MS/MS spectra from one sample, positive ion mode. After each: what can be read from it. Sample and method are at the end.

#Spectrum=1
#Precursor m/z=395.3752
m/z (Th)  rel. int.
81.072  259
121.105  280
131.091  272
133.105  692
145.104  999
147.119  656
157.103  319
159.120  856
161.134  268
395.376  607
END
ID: Fragments with one fitting formula: 81.072 C6H9+. RT = 7.8 min

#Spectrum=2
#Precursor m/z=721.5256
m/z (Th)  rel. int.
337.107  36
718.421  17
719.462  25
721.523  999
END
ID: Ion formula probably C40H74NaO9+. This ion alone may not settle the call. RT = 7.9 min

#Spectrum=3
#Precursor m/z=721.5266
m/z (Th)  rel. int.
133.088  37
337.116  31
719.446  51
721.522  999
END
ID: The ion is C40H74NaO9+. This ion alone may not settle the call. RT = 7.9 min

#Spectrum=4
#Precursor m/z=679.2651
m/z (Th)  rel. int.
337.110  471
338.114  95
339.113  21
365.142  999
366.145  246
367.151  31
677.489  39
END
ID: Candidate ion formulas, none certain: C33H43O15+ (91% of fragment height). RT = 8.2 min

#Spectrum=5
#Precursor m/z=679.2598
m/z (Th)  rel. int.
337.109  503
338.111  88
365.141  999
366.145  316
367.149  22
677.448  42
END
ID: Candidate ion formulas, none certain: C33H43O15+ (87% of fragment height); C31H44NaO15+ (90% of fragment height). RT = 8.7 min

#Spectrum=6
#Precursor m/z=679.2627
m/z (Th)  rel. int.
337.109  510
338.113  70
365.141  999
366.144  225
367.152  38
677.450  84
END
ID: Candidate ion formulas, none certain: C33H43O15+ (90% of fragment height). RT = 8.7 min

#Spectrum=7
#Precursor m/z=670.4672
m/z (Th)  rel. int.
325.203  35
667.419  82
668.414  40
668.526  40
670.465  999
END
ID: Ion formula probably C38H65NNaO7+. This ion alone may not settle the call. RT = 8.7 min

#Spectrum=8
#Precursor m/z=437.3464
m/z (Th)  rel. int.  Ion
163.149  17  C12H19+
177.163  17  C13H21+
235.170  30  C15H23O2+
287.244  43
419.334  38  C30H43O+
437.347  999  C30H45O2+ precursor
END
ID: The ion is C30H45O2+. A better scan would help confirm this. (p = 0.94). RT = 8.9 min.
Candidates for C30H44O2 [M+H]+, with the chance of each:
- 9% CC1CCC2(C)CCC3(C)C(=CC(=O)C4C5(C)C=CC(=O)C(C)(C)C5CCC43C)C2C1C (in silico)
- 5% CC1(C)CCC2(C)CCC3(C)C(=CC(=O)C4C5(C)C=CC(=O)C(C)(C)C5CCC43C)C2C1 (in silico)
- 3% CC1(C)CCC2(C)CCC3(C)C(C(=O)C=C4C5(C)C=CC(=O)C(C)(C)C5CCC43C)C2C1
- 83% not listed

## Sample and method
Source: Homo sapiens
Instrument: maXis
Preparation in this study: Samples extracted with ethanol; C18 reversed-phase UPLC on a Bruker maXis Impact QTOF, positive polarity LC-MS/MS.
Material: skin swab
Method: C18 RP-UPLC maXis Impact positive mode
Clinical group: healthy late preterm infant
Tags: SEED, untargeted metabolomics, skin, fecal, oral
